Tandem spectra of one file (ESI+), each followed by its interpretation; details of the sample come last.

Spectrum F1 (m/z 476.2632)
strong (>30%): 297.132 [C15H21O6+] 133.065 [C9H9O+]
medium (5-30%): 279.122 [C15H19O5+] 107.086 [C8H11+] 105.070 [C8H9+] 69.034 [C4H5O+]
weak (<5%): 346.925 111.045 110.018 85.083 83.049 81.070 [C6H9+] 81.033 67.054 [C5H7+]
Call: Ion formula probably C26H38NO7+. (p = 0.52). Observed at 384 s.

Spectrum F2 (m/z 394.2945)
strong (>30%): 377.262 359.257 [C23H35O3+ (H2O + NH3 lost)] 341.247 [C23H33O2+ (2 H2O + NH3 lost)] 323.236 [C23H31O+ (H9NO3 lost)]
medium (5-30%): 376.259 [C23H36O4+•] 300.140 229.133 145.101 [C11H13+] 135.117 [C10H15+] 119.085 [C9H11+] 107.085 [C8H11+] 107.049 [C7H7O+] 95.085 [C7H11+] 81.070 [C6H9+]
Call: Likely formula C23H36O4 ([M+NH4]+, ion C23H40NO4+). Class: Steroids and steroid derivatives. (p = 0.77). Observed at 390 s.
Possible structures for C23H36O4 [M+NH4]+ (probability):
0.08 CC(CCC(=O)O)C1CCC2C3CCC4CC(O)CCC4(C)C3CC3OC312
0.06 Nor-3k, 7a-COOH, CC(CC(=O)O)C1CCC2C3C(O)CC4CC(=O)CCC4(C)C3CCC12C
0.04 CC(CC(=O)O)C1CCC2C3CC(O)C4CC(=O)CCC4(C)C3CCC12C
0.82 other

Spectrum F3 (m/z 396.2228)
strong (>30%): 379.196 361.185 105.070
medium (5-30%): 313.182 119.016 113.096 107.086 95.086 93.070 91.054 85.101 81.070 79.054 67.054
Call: Mass differences fit NH3 to 379.196, H2O + NH3 to 361.185. Ranked ion formulas (unconfirmed): C17H34NO9+, score 0.85. If right, neutral C17H30O9, [M+NH4]+. Under C17H34NO9+: peaks explained: 379.196 C17H31O9+, 361.185 C17H29O8+, 113.096 C7H13O+, 107.086 C8H11+, 105.070 C8H9+, 95.086 C7H11+, 93.070 C7H9+, 91.054 C7H7+, 85.101 C6H13+, 81.070 C6H9+, 79.054 C6H7+, 67.054 C5H7+. Observed at 380 s.

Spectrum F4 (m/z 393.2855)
strong (>30%): 376.258 [C21H34N3O3+ (NH3 lost)]
medium (5-30%): 393.291 302.185 299.139 299.091 293.185 [C16H25N2O3+] 243.148 209.128 [C11H17N2O2+] 179.034 156.077 [C6H10N3O2+] 110.071 [C5H8N3+] 107.049 [C7H7O+] 57.070 [C4H9+]
weak (<5%): 310.262
Call: Tentatively CC(C)(C)C(=O)Nc1cc(NC(=O)C(C)(C)C)cc(NC(=O)C(C)(C)C)c1 (C21H33N3O3, [M+NH4]+). (p = 0.58). Observed at 387 s.
Possible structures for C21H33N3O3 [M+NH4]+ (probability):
0.58 CC(C)(C)C(=O)Nc1cc(NC(=O)C(C)(C)C)cc(NC(=O)C(C)(C)C)c1
0.42 other

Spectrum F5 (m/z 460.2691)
strong (>30%): 119.085 [C9H11+]
medium (5-30%): 415.211 [C24H31O6+ (C2H7N lost)] 135.080 [C9H11O+] 107.085 [C8H11+] 69.033 [C4H5O+]
weak (<5%): 281.138 149.096 91.054
Call: Ion formula probably C26H38NO6+. This scan alone may not settle the call. (p = 0.71). Observed at 403 s.

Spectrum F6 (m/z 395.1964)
strong (>30%): 395.195 [precursor] 289.154 [C16H21N2O3+] 272.128 [C16H18NO3+] 271.120 [C16H17NO3+•] 229.134 [C14H17N2O+] 226.122 [C15H16NO+] 107.049 [C7H7O+]
medium (5-30%): 377.262 342.250 341.246 212.107 [C14H14NO+] 198.092 124.076 [C7H10NO+] 120.081 [C8H10N+]
Call: Likely formula C23H26N2O4 ([M+H]+, ion C23H27N2O4+). (p = 0.78). Observed at 389 s.

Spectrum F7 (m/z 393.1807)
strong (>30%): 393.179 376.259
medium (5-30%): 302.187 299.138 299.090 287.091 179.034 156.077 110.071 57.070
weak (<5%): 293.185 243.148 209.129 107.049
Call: By mass alone: 110.071 C5H8N3+, 57.070 C4H9+. Often a marker: 110.071 (histidine immonium); isomers are possible. Observed at 385 s.

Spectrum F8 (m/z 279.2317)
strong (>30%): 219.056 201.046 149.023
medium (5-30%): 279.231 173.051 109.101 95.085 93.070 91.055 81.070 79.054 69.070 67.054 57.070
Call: Ion formula C18H31O2+; adduct and structure open. Observed at 397 s.

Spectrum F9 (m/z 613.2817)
strong (>30%): 498.288 480.277 462.266 337.252 126.022 [C2H8NO3S+]
medium (5-30%): 516.299 [C26H46NO7S+ (H3NO3S lost)] 319.241 227.142 [C16H19O+] 213.164 [C16H21+] 209.132 208.063 [C7H14NO4S+] 199.148 [C15H19+] 159.117 [C12H15+] 105.070 [C8H9+]
Call: Ion formula C26H49N2O10S2+; adduct and structure open. (p = 0.97). Observed at 396 s.

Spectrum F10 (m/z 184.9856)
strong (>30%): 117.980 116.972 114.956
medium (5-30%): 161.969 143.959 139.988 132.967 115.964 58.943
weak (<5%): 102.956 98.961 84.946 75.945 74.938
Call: Reads as inorganic or metal-containing ion. (p = 0.80). Observed at 402 s.

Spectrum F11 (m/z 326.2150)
strong (>30%): 122.027 [C3H8NO2S+] 95.085 [C7H11+] 81.070 [C6H9+]
medium (5-30%): 149.132 [C11H17+] 135.117 [C10H15+] 123.117 [C9H15+ from *C=C(C)CCC=C(C)C] 121.101 [C9H13+] 109.101 [C8H13+] 107.085 [C8H11+] 98.984 93.070 [C7H9+] 79.054 [C6H7+] 69.070 [C5H9+ from *CC=C(C)C] 67.054 [C5H7+]
Call: Likely S-farnesylcysteine, CC(C)=CCCC(C)=CCCC(C)=CCSCC(N)C(=O)O (C18H31NO2S, [M+H]+). Class: Prenol lipids. (p = 0.70). Observed at 380 s.
Possible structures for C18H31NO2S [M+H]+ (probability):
0.70 S-farnesylcysteine, CC(C)=CCCC(C)=CCCC(C)=CCSCC(N)C(=O)O
0.08 CC(C)=CCCC(C)=CCCC(C)=CCNC(CS)C(=O)O
0.22 other

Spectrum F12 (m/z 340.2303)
strong (>30%): 136.043 [C4H10NO2S+ from *SCC(N)C(=O)OC] 81.070 [C6H9+] 57.070 [C4H9+ from *C=C(C)C]
medium (5-30%): 295.189 149.132 [C11H17+] 121.101 [C9H13+] 109.101 [C8H13+] 107.085 [C8H11+] 105.070 [C8H9+] 95.086 [C7H11+] 93.070 [C7H9+] 79.054 [C6H7+] 69.070 [C5H9+ from *CC=C(C)C] 67.054 [C5H7+]
Call: Likely S-[(2E,6E)-farnesyl]-cysteine methyl ester, COC(=O)C(N)CSCC=C(C)CCC=C(C)CCC=C(C)C (C19H33NO2S, [M+H]+). (p = 0.74). Observed at 388 s.
Possible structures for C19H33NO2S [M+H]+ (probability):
0.74 S-[(2E,6E)-farnesyl]-cysteine methyl ester, COC(=O)C(N)CSCC=C(C)CCC=C(C)CCC=C(C)C
0.26 other

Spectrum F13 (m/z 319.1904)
strong (>30%): 301.180 [C19H25O3+ (H2O lost)] 165.091 [C10H13O2+] 60.045
medium (5-30%): 319.191 [precursor] 301.293 283.168 [C19H23O2+ (2 H2O lost)] 203.107 [C13H15O2+] 189.091 [C12H13O2+] 137.096 [C9H13O+] 107.086 [C8H11+] 93.070 [C7H9+] 81.070 [C6H9+] 67.054 [C5H7+] 55.054 [C4H7+]
Call: Likely formula C19H26O4 ([M+H]+, ion C19H27O4+). (p = 0.81). Observed at 390 s.
Possible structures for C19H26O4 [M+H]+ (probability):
0.12 Cc1c(C)c2c(c(C)c1O)C=CC(C)(CCCC(C)C(=O)O)O2 (in silico)
0.88 other

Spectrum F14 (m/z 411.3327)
strong (>30%): 411.332 [precursor] 70.065 [C4H8N+]
medium (5-30%): 286.143 175.119 [C6H15N4O2+] 158.092 [C6H12N3O2+] 116.071 [C5H10NO2+] 115.086 [C5H11N2O+] 112.087 [C5H10N3+] 95.085 [C7H11+] 81.070 [C6H9+] 72.081 [C4H10N+] 69.070 [C5H9+] 67.054 [C5H7+] 60.056
Call: A weak lead: FA 16:1 amide of arginine, C22H42N4O3, [M+H]+. (p = 0.79). Observed at 388 s.

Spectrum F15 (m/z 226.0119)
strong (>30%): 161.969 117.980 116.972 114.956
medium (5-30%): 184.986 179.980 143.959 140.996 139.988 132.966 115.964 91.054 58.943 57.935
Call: Reads as inorganic or metal-containing ion. (p = 0.80). Observed at 401 s.

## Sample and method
Source: Mus musculus
Mass spectrometer: Q Exactive
Dataset: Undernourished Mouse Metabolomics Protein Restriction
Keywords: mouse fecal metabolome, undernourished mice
